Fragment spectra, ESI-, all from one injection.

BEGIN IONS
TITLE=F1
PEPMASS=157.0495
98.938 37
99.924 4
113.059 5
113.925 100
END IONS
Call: Likely inorganic or metal-containing ion. The spectrum may be mixed. Eluted at 246 s. CE 21.5.

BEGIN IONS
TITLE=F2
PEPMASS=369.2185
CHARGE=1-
58.025 23
197.052 30
233.166 100 C14H21N2O- loss of C8H8O2
295.182 52 C19H23N2O- loss of C3H6O2
END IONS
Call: Ion formula probably C22H29N2O3-. A better scan would help confirm this. Eluted at 247 s. CE 21.5.

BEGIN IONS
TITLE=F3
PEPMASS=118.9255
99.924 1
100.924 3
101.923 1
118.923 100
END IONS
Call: Likely inorganic or metal-containing ion. Eluted at 247 s. CE 21.5.

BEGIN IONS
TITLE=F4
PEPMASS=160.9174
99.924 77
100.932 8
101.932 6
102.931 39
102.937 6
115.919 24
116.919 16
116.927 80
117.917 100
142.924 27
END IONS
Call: Likely inorganic or metal-containing ion. The spectrum may be mixed. Eluted at 247 s. CE 21.5.

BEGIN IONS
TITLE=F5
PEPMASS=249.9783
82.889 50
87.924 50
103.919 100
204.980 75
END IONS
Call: Likely inorganic or metal-containing ion. Eluted at 247 s. CE 21.5.

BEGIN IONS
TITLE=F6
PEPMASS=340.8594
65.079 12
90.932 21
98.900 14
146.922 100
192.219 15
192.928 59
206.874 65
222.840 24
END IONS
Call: Likely inorganic or metal-containing ion. Eluted at 248 s. CE 21.5.

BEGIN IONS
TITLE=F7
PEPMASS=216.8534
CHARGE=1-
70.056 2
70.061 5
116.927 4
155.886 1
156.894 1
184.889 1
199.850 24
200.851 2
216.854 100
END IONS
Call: Likely inorganic or metal-containing ion. Eluted at 248 s. CE 21.5.

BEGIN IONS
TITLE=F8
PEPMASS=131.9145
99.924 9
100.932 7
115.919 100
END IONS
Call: Likely inorganic or metal-containing ion. A better scan would help confirm this. Eluted at 248 s. CE 21.5.

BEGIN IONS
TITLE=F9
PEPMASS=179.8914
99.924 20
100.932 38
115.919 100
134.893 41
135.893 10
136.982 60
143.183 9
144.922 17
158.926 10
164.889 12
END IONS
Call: Likely inorganic or metal-containing ion. Eluted at 249 s. CE 21.5.

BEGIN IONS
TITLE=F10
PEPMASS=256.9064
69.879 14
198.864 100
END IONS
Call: Likely inorganic or metal-containing ion. A better scan would help confirm this. Eluted at 250 s. CE 21.5.

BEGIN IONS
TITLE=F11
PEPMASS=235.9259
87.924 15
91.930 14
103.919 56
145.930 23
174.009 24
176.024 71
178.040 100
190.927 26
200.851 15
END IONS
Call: Likely inorganic or metal-containing ion. A better scan would help confirm this. Eluted at 250 s. CE 21.5.

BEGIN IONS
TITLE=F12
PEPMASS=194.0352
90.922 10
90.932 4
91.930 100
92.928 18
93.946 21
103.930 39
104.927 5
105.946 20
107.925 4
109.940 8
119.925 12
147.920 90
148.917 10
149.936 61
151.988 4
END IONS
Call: Likely inorganic or metal-containing ion. The spectrum may be mixed. Eluted at 250 s. CE 21.5.

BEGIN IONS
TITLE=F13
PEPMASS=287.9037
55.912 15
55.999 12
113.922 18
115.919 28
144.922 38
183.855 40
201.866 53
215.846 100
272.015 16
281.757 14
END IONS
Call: Likely inorganic or metal-containing ion. Eluted at 250 s. CE 21.5.

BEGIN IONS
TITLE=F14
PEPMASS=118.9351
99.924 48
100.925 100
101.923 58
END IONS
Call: Likely inorganic or metal-containing ion. A better scan would help confirm this. The spectrum may be mixed. Eluted at 250 s. CE 21.5.

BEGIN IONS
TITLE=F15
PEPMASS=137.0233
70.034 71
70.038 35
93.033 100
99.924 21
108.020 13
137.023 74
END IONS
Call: Losses from the precursor: CO2 to 93.033. The spectrum may be mixed. Eluted at 250 s. CE 21.5.

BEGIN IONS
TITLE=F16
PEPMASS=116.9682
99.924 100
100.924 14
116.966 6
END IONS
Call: Likely inorganic or metal-containing ion. A better scan would help confirm this. The spectrum may be mixed. Eluted at 251 s. CE 21.5.

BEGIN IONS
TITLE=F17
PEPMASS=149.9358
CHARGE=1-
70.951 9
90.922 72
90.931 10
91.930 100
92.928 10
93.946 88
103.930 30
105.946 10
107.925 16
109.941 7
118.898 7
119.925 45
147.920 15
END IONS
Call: Likely inorganic or metal-containing ion. Eluted at 251 s. CE 21.5.

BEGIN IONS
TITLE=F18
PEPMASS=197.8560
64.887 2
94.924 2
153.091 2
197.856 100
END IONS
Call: Likely inorganic or metal-containing ion. A better scan would help confirm this. Eluted at 252 s. CE 21.5.

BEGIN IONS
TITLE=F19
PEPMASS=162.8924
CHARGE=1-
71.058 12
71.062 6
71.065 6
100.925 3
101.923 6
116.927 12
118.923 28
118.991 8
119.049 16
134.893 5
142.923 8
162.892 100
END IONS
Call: Likely inorganic or metal-containing ion. A better scan would help confirm this. The spectrum may be mixed. Eluted at 252 s. CE 21.5.

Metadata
Source: Solanum lycopersicum
Instrument: Thermo Q Exactive Plus Orbitrap
Treatment: control (no waterlogging)
Extract: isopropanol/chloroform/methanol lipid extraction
Material: roots
Strain: Moneymaker
Method: C30 reversed phase, negative mode
Sample: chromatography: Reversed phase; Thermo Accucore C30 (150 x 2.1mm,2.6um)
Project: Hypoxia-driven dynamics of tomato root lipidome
